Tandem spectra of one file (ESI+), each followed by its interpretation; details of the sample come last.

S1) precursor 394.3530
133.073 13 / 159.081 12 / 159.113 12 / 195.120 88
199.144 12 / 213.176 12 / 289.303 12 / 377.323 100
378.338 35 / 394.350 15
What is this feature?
The ion is C21H48NO5+. This scan alone may not settle the call. Much of the strong signal is not assigned to this ion. Observed at 417 s.

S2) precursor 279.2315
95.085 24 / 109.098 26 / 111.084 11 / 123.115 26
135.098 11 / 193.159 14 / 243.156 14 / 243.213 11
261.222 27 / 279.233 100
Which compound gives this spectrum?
The ion is C18H31O2+. Observed at 419 s.

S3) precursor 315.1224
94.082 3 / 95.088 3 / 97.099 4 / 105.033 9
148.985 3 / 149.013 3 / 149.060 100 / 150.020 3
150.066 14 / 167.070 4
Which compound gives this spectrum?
Ion C18H19O5+, likely [M+H]+ of C18H18O5; structure open. This scan alone may not settle the call. Estimated probability 0.89. Observed at 420 s.
Annotated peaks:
105.033: C7H5O+
149.060: C9H9O2+
Candidates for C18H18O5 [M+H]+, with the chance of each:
Diethylene glycol dibenzoate, O=C(OCCOCCOC(=O)c1ccccc1)c1ccccc1, p=0.27
none of these, p=0.73

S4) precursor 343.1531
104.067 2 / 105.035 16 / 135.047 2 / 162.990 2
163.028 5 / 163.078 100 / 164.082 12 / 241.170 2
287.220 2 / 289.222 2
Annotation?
Ion formula probably C20H23O5+. This scan alone may not settle the call. Much of the strong signal is not assigned to this ion. Observed at 429 s.

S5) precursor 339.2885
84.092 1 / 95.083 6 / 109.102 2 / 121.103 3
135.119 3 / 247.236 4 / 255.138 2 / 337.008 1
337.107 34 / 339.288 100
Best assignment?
Ion formula probably C21H39O3+. This scan alone may not settle the call. Observed at 435 s.

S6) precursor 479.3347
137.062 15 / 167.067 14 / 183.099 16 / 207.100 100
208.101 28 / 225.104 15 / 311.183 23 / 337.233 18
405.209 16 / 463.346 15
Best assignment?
Ion C26H48NaO6+, likely [M+Na]+ of C26H48O6; structure open. This scan alone may not settle the call. Estimated probability 0.76. Observed at 436 s.
Annotated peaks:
167.067: C7H12NaO3+
183.099: C8H16NaO3+
337.233: C18H34NaO4+

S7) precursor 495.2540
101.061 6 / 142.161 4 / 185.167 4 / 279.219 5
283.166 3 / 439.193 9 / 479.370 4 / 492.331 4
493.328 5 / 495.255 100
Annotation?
Neutral losses: C4H8 to 439.193. Small ions: 142.161 C9H20N+. No confident formula. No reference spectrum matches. Observed at 438 s.

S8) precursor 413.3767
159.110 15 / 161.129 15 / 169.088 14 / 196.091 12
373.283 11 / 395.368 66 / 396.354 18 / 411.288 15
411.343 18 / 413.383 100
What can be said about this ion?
Ion formula probably C29H49O+. Observed at 438 s.

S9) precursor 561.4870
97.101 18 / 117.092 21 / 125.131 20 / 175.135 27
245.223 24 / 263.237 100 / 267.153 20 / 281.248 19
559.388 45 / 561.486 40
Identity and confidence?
Ion formula probably C36H65O4+. Estimated probability 0.84. Observed at 440 s.
Annotated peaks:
97.101: C7H13+
117.092: C6H13O2+
125.131: C9H17+
263.237: C18H31O+
281.248: C18H33O2+
561.486: precursor

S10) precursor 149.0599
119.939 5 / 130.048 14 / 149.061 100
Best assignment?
Ion formula probably C9H9O2+. May be an in-source fragment. Observed at 441 s.

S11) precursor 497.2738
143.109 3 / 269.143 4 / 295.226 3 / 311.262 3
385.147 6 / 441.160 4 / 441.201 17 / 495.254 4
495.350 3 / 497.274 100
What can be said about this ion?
Small ions: 143.109 C8H15O2+. No confident formula. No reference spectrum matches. Observed at 444 s.

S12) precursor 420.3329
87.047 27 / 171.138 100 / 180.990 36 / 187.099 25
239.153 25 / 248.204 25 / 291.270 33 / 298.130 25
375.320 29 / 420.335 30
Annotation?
Ion formula probably C22H46NO6+. Another ion of the same compound would help confirm this. Much of the strong signal is not assigned to this ion. Observed at 446 s.

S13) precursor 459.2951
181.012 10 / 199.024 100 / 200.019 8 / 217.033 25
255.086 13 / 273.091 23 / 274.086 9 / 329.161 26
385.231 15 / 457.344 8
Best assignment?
Ion formula probably C24H43O8+. Estimated probability 0.63. Observed at 448 s.
Annotated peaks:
181.012: C8H5O5+
199.024: C8H7O6+
217.033: C8H9O7+
329.161: C16H25O7+
Candidates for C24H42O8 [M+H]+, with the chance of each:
tetratert-butyl butane-1,2,3,4-tetracarboxylate, CC(C)(C)OC(=O)CC(C(=O)OC(C)(C)C)C(CC(=O)OC(C)(C)C)C(=O)OC(C)(C)C, p=0.05
tetrabutyl butane-1,2,2,4-tetracarboxylate, CCCCOC(=O)CCC(CC(=O)OCCCC)(C(=O)OCCCC)C(=O)OCCCC, p=0.04
tetratert-butyl butane-1,1,4,4-tetracarboxylate, CC(C)(C)OC(=O)C(CCC(C(=O)OC(C)(C)C)C(=O)OC(C)(C)C)C(=O)OC(C)(C)C, p=0.03
none of these, p=0.88

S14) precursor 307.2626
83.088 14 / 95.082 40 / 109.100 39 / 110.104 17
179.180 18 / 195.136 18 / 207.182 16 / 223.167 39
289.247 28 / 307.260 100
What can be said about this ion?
Ion formula probably C20H35O2+. Observed at 451 s.

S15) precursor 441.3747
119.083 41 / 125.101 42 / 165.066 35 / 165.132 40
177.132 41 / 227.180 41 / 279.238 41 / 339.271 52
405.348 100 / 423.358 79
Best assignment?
Ion formula probably C30H49O2+. Much of the strong signal is not assigned to this ion. Observed at 453 s.

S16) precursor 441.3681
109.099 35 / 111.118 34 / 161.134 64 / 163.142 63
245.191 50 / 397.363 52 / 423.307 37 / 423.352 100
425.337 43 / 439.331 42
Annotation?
Ion formula probably C30H49O2+. This scan alone may not settle the call. Much of the strong signal is not assigned to this ion. Observed at 454 s.

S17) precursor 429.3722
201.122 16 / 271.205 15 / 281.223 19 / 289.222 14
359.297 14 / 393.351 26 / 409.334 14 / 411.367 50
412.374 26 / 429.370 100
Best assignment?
The ion is C29H49O2+. Observed at 455 s.

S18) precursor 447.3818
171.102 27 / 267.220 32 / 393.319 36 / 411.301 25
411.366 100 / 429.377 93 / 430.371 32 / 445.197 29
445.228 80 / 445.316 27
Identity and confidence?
Ion formula probably C29H51O3+. Much of the strong signal is not assigned to this ion. Observed at 455 s.

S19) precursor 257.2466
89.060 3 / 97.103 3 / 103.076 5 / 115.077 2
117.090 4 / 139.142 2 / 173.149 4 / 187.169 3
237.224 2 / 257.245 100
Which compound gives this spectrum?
The ion is C16H33O2+. Observed at 459 s.

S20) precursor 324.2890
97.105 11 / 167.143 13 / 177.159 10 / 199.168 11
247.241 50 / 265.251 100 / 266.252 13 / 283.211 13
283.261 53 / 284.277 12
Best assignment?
Ion formula probably C20H38NO2+. Estimated probability 0.64. Observed at 465 s.
Annotated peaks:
167.143: C11H19O+
199.168: C12H23O2+
247.241: C18H31+ (C2H7NO2 lost)
265.251: C18H33O+ (C2H5NO lost)
283.261: C18H35O2+ (C2H3N lost)

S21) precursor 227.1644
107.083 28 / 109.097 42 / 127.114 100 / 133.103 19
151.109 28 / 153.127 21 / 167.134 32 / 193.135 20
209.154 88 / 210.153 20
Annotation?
Neutral losses: H2O to 209.154. No confident formula. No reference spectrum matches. Observed at 465 s.

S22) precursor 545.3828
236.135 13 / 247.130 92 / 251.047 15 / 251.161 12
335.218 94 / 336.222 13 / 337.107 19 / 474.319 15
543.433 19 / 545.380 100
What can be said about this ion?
Ion formula probably C31H54NaO6+. Another ion of the same compound would help confirm this. Estimated probability 0.69. Observed at 467 s.
Annotated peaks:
247.130: C13H20NaO3+
251.161: C13H24NaO3+
545.380: precursor

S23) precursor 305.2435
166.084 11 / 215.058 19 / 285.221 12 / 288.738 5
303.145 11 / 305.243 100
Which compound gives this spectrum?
The ion is C18H34NaO2+. Another ion of the same compound would help confirm this. Observed at 467 s.

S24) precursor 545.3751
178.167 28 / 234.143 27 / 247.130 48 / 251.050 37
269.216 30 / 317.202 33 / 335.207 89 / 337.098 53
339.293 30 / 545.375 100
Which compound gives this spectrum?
Ion formula probably C31H54NaO6+. Another ion of the same compound would help confirm this. Much of the strong signal is not assigned to this ion. Observed at 469 s.

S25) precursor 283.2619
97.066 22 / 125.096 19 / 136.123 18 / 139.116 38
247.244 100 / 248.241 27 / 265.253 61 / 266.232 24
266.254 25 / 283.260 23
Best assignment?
The ion is C18H35O2+. Much of the strong signal is not assigned to this ion. Observed at 472 s.

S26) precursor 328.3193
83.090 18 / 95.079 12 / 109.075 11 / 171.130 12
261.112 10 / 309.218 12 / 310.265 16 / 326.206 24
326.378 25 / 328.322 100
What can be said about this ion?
Ion formula probably C20H42NO2+. Much of the strong signal is not assigned to this ion. Observed at 472 s.

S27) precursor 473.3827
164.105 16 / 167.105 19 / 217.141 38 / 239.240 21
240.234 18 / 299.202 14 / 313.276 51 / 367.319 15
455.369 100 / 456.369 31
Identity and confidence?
Ion formula probably C27H53O6+. Observed at 472 s.
Annotated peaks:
167.105: C10H15O2+
217.141: C11H21O4+
313.276: C19H37O3+
367.319: C23H43O3+
455.369: C27H51O5+ (H2O lost)

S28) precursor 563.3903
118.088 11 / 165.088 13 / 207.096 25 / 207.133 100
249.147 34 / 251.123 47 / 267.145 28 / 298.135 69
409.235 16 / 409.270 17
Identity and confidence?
Small ions: 118.088 C5H12NO2+. No confident formula. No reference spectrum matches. Observed at 472 s.

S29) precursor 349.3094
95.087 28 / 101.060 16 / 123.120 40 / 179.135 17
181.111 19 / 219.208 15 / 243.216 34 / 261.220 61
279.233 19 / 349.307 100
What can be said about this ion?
Small ions: 95.087 C7H11+. No confident formula. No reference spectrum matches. Observed at 473 s.

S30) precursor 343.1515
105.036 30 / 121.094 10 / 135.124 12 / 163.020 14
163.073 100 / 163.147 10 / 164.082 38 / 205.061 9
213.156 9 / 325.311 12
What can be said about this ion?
The ion is C20H23O5+. This scan alone may not settle the call. Much of the strong signal is not assigned to this ion. Observed at 473 s.

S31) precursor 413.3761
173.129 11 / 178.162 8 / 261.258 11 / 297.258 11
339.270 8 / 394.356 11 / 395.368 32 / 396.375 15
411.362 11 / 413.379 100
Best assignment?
Ion formula probably C29H49O+. Observed at 473 s.

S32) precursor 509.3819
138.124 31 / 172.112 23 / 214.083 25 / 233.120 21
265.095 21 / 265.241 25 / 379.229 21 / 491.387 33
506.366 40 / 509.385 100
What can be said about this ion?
Ion formula probably C30H53O6+. This scan alone may not settle the call. Much of the strong signal is not assigned to this ion. Observed at 473 s.

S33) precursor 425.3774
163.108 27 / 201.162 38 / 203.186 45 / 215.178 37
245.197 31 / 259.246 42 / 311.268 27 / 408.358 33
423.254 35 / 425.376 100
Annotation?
Ion formula probably C30H49O+. This scan alone may not settle the call. Much of the strong signal is not assigned to this ion. Observed at 478 s.

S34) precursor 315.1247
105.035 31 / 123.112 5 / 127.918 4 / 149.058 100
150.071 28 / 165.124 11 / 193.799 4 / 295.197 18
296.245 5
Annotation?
Tentatively Diethylene glycol dibenzoate, O=C(OCCOCCOC(=O)c1ccccc1)c1ccccc1 (C18H18O5, [M+H]+). Much of the strong signal is not assigned to this ion. Observed at 478 s.

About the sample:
Sample origin: Homo sapiens
Mass spectrometer: maXis
Run details: treatment: decomposition of donor body outdoors; material: skin swab; extract: 80% methanol; clinical group: deceased; method: reverse phase C18, positive ESI, maXis II
Project: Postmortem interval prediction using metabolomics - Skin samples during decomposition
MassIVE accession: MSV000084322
